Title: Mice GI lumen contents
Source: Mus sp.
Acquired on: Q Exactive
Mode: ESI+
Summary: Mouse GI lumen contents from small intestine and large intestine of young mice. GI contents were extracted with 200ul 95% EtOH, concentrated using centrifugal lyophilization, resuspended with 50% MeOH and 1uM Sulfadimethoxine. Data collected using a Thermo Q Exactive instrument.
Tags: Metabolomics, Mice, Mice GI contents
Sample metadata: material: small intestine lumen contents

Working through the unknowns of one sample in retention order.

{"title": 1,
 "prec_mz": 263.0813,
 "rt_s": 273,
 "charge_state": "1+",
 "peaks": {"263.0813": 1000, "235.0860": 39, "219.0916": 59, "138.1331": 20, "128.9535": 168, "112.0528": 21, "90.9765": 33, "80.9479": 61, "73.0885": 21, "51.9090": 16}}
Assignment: Tentative composition C16H11N2O2+.

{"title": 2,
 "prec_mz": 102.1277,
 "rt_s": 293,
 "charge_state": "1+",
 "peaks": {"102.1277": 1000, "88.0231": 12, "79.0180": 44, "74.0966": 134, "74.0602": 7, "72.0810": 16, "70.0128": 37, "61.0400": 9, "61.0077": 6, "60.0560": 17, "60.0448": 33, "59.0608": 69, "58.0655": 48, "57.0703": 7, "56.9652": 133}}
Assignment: Ion C6H16N+, likely [M+H]+ of C6H15N; structure open.

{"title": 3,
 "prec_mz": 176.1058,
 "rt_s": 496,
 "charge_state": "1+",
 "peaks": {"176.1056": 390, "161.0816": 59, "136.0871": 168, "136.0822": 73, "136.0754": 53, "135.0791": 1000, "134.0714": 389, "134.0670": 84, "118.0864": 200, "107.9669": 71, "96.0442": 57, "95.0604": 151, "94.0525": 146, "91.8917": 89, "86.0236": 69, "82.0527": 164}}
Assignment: Fragments with one fitting formula: 136.0871 C7H10N3+, 136.0754 C8H10NO+, 134.0714 C7H8N3+, 96.0442 C5H6NO+.

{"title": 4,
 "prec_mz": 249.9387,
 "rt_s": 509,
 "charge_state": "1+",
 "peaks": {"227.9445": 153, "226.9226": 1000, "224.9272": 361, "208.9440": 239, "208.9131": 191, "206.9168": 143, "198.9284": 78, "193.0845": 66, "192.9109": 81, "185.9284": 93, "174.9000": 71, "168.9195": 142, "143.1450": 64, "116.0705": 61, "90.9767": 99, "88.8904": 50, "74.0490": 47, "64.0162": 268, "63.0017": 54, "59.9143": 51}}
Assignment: Reads as inorganic or metal-containing ion. Estimated probability 0.80.
